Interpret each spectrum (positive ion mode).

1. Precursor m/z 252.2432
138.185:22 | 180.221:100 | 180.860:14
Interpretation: Composition C15H30N3+; not identified further. A better scan would help confirm this. Much of the strong signal is not assigned to this ion. Retention time: 89.3 min.

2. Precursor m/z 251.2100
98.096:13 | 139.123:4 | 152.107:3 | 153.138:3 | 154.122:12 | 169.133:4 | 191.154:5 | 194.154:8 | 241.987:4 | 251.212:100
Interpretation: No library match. Formula candidates: C15H27N2O+ (80% of fragment height). The first would be C15H26N2O as [M+H]+. Under C15H27N2O+: main product ions: 194.154 C12H20NO+, 191.154 C12H19N2+, 169.133 C9H17N2O+, 154.122 C9H16NO+, 153.138 C9H17N2+, 152.107 C9H14NO+, 139.123 C8H15N2+, 98.096 C6H12N+. Retention time: 89.4 min.

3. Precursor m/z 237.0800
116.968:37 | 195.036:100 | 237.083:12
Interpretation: Likely calcium adduct ion: CaC8H21O3S+. Retention time: 89.4 min.

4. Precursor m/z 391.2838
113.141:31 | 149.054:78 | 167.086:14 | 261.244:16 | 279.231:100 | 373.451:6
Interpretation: Tentative composition C24H39O4+. Retention time: 89.5 min.

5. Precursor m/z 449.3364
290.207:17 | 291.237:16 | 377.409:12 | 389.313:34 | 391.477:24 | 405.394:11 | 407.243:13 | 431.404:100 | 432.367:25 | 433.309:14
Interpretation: Tentative composition C26H45N2O4+. A better scan would help confirm this. Much of the strong signal is not assigned to this ion. Retention time: 89.5 min.

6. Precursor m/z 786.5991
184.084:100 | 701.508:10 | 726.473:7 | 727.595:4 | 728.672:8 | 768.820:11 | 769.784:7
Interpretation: Tentative composition C44H85NO8P+. A better scan would help confirm this. Much of the strong signal is not assigned to this ion. Retention time: 89.6 min.

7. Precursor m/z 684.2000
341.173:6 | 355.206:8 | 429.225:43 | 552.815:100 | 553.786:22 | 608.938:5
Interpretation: Reads as siloxane background ion. A better scan would help confirm this. Retention time: 89.6 min.

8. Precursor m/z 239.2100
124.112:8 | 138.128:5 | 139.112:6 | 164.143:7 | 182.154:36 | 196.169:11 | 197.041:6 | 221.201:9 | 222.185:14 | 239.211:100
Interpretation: C14H27N2O+; most likely C14H26N2O as [M+H]+. No structure assigned. Retention time: 89.7 min.
Peaks: m/z 239.211 C14H27N2O+ precursor; m/z 222.185 C14H24NO+ (loss of NH3); m/z 221.201 C14H25N2+ (loss of H2O); m/z 196.169 C12H22NO+ (loss of C2H5N); m/z 182.154 C11H20NO+ (loss of C3H7N); m/z 164.143 C11H18N+ (loss of C3H9NO); m/z 139.112 C9H15O+ (loss of C5H12N2); m/z 138.128 C9H16N+ (loss of C5H11NO); m/z 124.112 C8H14N+ (loss of C6H13NO)

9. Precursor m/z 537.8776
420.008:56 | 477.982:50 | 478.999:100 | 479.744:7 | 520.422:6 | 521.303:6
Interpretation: Reads as inorganic or metal-containing ion. A better scan would help confirm this. Retention time: 89.7 min.

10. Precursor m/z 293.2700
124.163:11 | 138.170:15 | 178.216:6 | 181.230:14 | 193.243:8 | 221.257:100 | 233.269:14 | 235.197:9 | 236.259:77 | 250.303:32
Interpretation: Composition C17H33N4+; not identified further. A better scan would help confirm this. Much of the strong signal is not assigned to this ion. Retention time: 89.7 min.

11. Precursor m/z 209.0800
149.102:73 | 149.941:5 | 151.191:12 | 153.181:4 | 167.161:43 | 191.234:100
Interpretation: Tentative composition C11H13O4+. A better scan would help confirm this. Much of the strong signal is not assigned to this ion. Retention time: 89.8 min.

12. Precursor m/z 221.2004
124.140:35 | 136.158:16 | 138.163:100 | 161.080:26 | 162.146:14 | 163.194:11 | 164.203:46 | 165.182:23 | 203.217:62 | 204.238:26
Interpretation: Tentative composition C14H25N2+. Another ion of the same compound would help confirm this. Much of the strong signal is not assigned to this ion. Retention time: 89.8 min.

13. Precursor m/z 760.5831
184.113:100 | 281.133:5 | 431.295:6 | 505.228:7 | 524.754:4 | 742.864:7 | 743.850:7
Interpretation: Likely the lipid PC 34:1 (C42H82NO8P, [M+H]+). Retention time: 89.9 min.
Peaks: m/z 184.113 C13H14N+

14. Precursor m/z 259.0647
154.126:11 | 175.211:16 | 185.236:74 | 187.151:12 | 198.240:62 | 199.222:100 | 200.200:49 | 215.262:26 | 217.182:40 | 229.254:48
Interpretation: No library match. No confident formula. Retention time: 90.0 min.

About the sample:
Organism: Homo sapiens
Mass spectrometer: LTQ Orbitrap Velos
This injection: material: primary human airway epithelial cells; treatment: icMERS-CoV infection; time: 24 h; method: lipidomics LC-MS/MS positive mode, HSS T3 column, LTQ Orbitrap Velos
Project: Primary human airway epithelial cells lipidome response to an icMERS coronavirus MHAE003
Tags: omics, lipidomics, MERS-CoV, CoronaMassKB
